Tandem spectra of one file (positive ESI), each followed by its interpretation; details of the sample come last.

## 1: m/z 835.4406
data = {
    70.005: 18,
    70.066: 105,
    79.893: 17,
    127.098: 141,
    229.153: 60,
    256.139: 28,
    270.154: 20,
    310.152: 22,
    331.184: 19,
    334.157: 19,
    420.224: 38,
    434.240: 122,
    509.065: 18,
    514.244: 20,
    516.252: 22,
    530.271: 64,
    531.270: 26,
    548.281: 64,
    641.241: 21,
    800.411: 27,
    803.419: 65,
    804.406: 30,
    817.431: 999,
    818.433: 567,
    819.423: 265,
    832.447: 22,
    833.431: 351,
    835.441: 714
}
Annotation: Low-mass fragments fit 127.098 C5H11N4+, 70.066 C4H8N+. Elutes at 10.3 min.

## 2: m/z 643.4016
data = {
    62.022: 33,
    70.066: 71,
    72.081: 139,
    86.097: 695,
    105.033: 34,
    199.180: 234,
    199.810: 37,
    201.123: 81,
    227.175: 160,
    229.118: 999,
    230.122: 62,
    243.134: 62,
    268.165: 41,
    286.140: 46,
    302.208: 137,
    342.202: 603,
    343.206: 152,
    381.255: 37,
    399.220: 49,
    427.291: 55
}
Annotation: Low-mass fragments fit 86.097 C5H12N+, 72.081 C4H10N+, 70.066 C4H8N+. Possible markers: 86.097 (leucine or isoleucine immonium). Elutes at 10.3 min.

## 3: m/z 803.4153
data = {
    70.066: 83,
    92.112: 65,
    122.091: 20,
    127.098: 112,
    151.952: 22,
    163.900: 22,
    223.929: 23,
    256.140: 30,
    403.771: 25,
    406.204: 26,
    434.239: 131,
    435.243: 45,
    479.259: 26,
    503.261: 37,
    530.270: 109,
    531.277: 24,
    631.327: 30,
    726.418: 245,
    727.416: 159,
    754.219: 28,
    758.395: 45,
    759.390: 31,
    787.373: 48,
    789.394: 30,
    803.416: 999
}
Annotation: Neutral losses: CH3NO to 758.395. Low-mass fragments fit 127.098 C5H11N4+, 70.066 C4H8N+. Possible markers: 70.066 (proline immonium). Elutes at 10.3 min.

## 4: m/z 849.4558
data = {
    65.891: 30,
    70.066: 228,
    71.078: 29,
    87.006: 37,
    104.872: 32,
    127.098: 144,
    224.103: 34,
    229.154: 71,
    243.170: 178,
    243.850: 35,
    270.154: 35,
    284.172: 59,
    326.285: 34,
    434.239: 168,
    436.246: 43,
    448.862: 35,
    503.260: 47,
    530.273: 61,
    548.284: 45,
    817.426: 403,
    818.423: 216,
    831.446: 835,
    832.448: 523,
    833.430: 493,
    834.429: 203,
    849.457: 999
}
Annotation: Neutral losses: H2O to 831.446. Low-mass fragments fit 127.098 C5H11N4+, 70.066 C4H8N+. Possible markers: 70.066 (proline immonium). Elutes at 10.3 min.

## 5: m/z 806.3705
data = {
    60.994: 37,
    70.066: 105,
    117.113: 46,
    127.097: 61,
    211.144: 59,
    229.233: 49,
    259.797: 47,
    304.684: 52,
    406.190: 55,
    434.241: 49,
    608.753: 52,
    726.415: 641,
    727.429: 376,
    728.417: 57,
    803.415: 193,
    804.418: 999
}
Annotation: Neutral losses: SO3 to 726.415. Low-mass fragments fit 70.066 C4H8N+. Elutes at 10.3 min.

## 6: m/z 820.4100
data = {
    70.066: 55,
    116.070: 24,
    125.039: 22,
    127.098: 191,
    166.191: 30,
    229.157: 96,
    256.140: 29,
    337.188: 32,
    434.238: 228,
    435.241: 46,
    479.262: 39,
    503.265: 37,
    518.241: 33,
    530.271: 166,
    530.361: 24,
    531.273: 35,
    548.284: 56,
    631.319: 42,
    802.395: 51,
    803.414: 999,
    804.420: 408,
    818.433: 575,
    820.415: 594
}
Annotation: Low-mass fragments fit 127.098 C5H11N4+, 70.066 C4H8N+. Elutes at 10.3 min.

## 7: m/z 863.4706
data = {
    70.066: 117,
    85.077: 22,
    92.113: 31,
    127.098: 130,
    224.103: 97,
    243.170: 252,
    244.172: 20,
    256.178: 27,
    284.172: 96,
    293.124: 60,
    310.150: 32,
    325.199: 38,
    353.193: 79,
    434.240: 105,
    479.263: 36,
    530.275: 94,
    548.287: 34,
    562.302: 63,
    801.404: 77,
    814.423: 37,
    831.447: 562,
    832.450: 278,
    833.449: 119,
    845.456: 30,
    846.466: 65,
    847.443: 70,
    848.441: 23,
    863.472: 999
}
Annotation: Neutral losses: CH4O to 831.447. Low-mass fragments fit 127.098 C5H11N4+, 70.066 C4H8N+. Possible markers: 70.066 (proline immonium). Elutes at 10.3 min.

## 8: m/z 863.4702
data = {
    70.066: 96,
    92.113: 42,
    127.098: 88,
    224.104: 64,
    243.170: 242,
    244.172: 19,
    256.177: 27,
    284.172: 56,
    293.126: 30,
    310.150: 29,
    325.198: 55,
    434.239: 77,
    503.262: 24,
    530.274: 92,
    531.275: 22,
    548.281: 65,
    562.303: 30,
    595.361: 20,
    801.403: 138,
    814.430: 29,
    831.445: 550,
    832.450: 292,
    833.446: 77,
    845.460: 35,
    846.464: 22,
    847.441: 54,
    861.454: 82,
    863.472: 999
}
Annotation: Neutral losses: CH4O to 831.445. Low-mass fragments fit 127.098 C5H11N4+, 70.066 C4H8N+. Possible markers: 70.066 (proline immonium). Elutes at 10.3 min.

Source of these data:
Organism or sample type: Theonella swinhoei
Mass spectrometer: Q Exactive
Preparation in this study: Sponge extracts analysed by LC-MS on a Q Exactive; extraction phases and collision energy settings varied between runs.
Material: sponge tissue
Project: Theonella swinhoei (white chemotype)
